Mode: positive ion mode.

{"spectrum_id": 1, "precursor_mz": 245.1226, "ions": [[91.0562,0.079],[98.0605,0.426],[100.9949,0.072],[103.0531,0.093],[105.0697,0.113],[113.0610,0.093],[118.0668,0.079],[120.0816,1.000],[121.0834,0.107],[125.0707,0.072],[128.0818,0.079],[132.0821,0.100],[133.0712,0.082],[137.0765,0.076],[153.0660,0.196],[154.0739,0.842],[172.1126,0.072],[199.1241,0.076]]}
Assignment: Fragments with one fitting formula: 172.1126 C12H14N+, 113.0610 C6H9O2+. Retention time: 19.7 min.

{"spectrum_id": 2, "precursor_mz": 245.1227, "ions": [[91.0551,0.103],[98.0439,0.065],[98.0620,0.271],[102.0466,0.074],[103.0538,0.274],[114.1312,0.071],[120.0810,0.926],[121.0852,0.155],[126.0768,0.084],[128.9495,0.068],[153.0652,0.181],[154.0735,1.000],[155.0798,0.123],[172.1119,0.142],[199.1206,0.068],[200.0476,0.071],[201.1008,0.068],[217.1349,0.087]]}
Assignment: Unassigned. Retention time: 19.8 min.

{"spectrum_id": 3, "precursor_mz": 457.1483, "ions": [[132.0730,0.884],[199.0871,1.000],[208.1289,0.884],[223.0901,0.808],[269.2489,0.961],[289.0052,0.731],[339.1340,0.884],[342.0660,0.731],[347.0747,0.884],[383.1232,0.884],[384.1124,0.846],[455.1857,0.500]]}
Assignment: Tentatively Dilmapimod, Cc1cc(F)ccc1-c1nc(NC(CO)CO)nc2c1ccc(=O)n2-c1c(F)cccc1F (C23H19F3N4O3, [M+H]+). A better scan would help confirm this. Retention time: 20.2 min.
Chance of each structure for C23H19F3N4O3 [M+H]+: Dilmapimod, Cc1cc(F)ccc1-c1nc(NC(CO)CO)nc2c1ccc(=O)n2-c1c(F)cccc1F 50%; not listed 50%

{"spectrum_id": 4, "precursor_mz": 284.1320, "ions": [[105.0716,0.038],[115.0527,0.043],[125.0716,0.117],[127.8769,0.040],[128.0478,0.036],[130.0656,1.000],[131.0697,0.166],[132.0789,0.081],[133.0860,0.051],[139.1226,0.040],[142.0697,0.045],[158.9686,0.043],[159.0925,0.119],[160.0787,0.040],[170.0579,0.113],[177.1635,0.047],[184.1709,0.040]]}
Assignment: Tentative formulas, best first: C14H22NO3S+, score 0.32. Retention time: 20.4 min.

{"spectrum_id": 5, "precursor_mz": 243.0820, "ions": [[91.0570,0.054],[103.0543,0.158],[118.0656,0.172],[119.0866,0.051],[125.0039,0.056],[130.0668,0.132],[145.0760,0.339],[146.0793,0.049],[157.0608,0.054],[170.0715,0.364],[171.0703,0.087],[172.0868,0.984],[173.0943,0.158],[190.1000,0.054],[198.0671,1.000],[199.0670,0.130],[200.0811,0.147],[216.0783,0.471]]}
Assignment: Fragments with one fitting formula: 118.0656 C8H8N+, 103.0543 C8H7+. Retention time: 20.9 min.

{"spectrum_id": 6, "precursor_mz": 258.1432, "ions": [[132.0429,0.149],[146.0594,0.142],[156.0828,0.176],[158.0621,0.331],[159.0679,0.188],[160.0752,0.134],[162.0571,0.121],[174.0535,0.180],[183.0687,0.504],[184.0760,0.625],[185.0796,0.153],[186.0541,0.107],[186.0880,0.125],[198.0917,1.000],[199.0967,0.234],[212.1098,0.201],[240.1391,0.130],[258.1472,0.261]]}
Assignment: Probably not a sample metabolite as such: calcium adduct ion, CaC14H22N2+. Retention time: 25.2 min.

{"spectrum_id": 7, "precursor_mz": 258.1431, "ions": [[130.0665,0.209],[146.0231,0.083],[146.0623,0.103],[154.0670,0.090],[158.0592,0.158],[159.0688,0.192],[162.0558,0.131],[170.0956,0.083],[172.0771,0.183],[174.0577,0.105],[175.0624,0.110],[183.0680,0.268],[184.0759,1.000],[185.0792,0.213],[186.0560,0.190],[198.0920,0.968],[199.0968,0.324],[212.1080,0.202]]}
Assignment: Probably not a sample metabolite as such: calcium adduct ion, CaC14H22N2+. Retention time: 25.3 min.

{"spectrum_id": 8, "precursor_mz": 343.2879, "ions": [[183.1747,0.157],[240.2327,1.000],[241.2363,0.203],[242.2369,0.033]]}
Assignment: Tentative formulas, best first: C21H35N4+, score 0.22. Retention time: 25.3 min.

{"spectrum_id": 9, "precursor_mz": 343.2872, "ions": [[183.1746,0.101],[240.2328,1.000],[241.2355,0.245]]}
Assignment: Tentative formulas, best first: C21H35N4+, score 0.22. Retention time: 25.4 min.

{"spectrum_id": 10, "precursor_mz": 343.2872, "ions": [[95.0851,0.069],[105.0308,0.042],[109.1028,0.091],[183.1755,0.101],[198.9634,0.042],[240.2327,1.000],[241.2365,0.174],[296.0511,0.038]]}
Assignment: Tentative formulas, best first: C21H35N4+, score 0.21. Fragments with one fitting formula: 109.1028 C8H13+. Retention time: 25.4 min.

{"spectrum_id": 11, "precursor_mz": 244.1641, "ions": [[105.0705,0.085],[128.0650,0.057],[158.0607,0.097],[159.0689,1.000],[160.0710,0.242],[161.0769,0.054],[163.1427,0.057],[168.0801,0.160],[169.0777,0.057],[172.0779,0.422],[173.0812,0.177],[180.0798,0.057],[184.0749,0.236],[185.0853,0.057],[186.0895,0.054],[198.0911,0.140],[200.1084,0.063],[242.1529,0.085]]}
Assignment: Fragments with one fitting formula: 163.1427 C7H19N2O2+. Retention time: 26.0 min.

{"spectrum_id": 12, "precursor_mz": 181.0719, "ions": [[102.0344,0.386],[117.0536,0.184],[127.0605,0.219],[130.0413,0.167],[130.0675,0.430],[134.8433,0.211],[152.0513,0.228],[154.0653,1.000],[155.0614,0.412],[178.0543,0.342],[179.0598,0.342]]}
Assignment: Neutral losses: CH2O2 + H2O to 117.0536. Fragments with one fitting formula: 117.0536 C5H9O3+. Retention time: 26.7 min.

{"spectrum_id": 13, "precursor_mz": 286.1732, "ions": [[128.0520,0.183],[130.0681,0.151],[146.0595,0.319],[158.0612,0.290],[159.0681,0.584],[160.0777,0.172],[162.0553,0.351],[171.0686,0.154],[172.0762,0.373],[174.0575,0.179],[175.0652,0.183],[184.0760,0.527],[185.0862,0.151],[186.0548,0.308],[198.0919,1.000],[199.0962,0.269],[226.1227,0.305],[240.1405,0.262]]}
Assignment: No confident match or formula. Retention time: 28.8 min.

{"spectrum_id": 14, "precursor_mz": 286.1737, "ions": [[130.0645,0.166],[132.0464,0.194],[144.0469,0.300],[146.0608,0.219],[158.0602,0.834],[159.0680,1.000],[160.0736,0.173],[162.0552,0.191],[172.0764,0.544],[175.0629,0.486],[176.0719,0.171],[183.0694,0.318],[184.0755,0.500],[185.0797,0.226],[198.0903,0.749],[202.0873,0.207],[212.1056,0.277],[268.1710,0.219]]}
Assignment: No confident match or formula. Retention time: 29.2 min.

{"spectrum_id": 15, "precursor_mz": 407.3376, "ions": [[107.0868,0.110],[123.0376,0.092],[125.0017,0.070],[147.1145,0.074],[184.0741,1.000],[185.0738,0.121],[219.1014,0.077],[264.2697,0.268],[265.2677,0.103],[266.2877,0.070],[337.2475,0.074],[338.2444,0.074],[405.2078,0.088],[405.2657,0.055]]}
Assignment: Tentative formulas, best first: C22H47O6+, score 0.08. Fragments with one fitting formula: 107.0868 C8H11+. Retention time: 30.8 min.

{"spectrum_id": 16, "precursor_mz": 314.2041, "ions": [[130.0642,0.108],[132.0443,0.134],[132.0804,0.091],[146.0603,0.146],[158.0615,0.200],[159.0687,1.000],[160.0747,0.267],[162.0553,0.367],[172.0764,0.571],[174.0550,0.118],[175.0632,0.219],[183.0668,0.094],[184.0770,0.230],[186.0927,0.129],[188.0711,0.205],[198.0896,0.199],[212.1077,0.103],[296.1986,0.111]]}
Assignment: Probably not a sample metabolite as such: calcium adduct ion, CaC18H30N2+. Retention time: 31.3 min.

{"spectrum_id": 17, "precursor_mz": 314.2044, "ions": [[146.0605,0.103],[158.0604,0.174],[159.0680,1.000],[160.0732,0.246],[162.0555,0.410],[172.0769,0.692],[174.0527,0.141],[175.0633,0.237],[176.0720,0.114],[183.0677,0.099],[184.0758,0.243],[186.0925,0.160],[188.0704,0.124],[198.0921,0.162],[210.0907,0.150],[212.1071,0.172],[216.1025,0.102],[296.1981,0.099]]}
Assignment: Probably not a sample metabolite as such: calcium adduct ion, CaC18H30N2+. Retention time: 31.3 min.

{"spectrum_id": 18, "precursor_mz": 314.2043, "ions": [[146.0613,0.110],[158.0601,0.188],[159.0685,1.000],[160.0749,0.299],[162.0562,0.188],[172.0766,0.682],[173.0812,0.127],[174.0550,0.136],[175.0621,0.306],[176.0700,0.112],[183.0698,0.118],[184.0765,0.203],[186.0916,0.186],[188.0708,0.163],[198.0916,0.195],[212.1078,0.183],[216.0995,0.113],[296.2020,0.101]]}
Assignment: Probably not a sample metabolite as such: calcium adduct ion, CaC18H30N2+. Retention time: 31.3 min.

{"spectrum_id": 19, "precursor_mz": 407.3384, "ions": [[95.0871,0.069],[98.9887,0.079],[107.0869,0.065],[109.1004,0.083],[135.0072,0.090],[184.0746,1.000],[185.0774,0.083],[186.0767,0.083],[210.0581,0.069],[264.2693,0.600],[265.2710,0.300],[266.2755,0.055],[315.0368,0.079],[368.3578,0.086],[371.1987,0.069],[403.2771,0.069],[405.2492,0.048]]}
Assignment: Fragments with one fitting formula: 107.0869 C8H11+, 95.0871 C7H11+. Retention time: 31.4 min.

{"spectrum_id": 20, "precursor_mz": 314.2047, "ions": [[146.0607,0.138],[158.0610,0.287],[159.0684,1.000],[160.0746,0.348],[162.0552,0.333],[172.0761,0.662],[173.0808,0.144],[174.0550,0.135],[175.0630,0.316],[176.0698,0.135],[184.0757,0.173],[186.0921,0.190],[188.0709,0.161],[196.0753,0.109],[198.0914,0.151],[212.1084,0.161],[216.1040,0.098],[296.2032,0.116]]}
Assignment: Probably not a sample metabolite as such: calcium adduct ion, CaC18H30N2+. Retention time: 31.4 min.

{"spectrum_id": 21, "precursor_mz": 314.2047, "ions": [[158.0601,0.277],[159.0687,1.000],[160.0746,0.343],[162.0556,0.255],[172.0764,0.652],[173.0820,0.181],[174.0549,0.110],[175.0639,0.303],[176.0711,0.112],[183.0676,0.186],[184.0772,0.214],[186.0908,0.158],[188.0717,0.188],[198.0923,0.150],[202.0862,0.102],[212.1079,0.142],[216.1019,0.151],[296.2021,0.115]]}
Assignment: Probably not a sample metabolite as such: calcium adduct ion, CaC18H30N2+. Retention time: 31.4 min.

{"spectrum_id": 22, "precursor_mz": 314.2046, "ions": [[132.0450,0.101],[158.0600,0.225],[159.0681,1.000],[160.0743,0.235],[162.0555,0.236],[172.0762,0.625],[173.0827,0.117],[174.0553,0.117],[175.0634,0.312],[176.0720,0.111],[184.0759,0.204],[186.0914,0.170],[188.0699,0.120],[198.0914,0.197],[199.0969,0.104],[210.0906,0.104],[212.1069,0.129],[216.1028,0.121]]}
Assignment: Probably not a sample metabolite as such: calcium adduct ion, CaC18H30N2+. Retention time: 31.4 min.

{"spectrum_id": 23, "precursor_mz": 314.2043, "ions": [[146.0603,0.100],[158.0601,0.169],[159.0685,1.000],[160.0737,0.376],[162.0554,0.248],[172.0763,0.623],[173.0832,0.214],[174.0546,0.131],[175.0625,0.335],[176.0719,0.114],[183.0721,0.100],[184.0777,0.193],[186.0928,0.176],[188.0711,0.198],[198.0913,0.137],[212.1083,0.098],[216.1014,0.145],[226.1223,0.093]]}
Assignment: Probably not a sample metabolite as such: calcium adduct ion, CaC18H30N2+. Retention time: 31.5 min.

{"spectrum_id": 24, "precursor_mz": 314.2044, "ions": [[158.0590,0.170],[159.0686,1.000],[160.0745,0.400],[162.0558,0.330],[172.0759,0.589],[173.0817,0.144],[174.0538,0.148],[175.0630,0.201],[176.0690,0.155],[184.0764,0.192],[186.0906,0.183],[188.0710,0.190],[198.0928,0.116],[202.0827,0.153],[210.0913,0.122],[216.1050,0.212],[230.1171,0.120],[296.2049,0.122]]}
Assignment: Probably not a sample metabolite as such: calcium adduct ion, CaC18H30N2+. Retention time: 31.5 min.

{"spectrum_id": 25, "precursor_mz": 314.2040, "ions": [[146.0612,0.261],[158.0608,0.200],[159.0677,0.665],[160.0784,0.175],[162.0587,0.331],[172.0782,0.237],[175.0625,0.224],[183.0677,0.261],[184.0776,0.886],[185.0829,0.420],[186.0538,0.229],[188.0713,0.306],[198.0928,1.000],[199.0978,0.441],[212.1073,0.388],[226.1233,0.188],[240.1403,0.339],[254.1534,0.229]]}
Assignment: Probably not a sample metabolite as such: calcium adduct ion, CaC18H30N2+. Retention time: 32.0 min.

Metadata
Species: Pseudomonas aeruginosa
Acquired on: maXis
Study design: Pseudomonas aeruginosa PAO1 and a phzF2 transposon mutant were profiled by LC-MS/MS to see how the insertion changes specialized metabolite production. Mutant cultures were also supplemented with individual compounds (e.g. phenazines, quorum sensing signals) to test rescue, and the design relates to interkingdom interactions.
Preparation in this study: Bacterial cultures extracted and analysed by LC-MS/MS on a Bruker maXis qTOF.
Treatment: phenazine-1-carboxamide
Genotype: wild type
Strain: PAO1
Study: Paeruginosa PAO1 - PhzF2 metabolomics
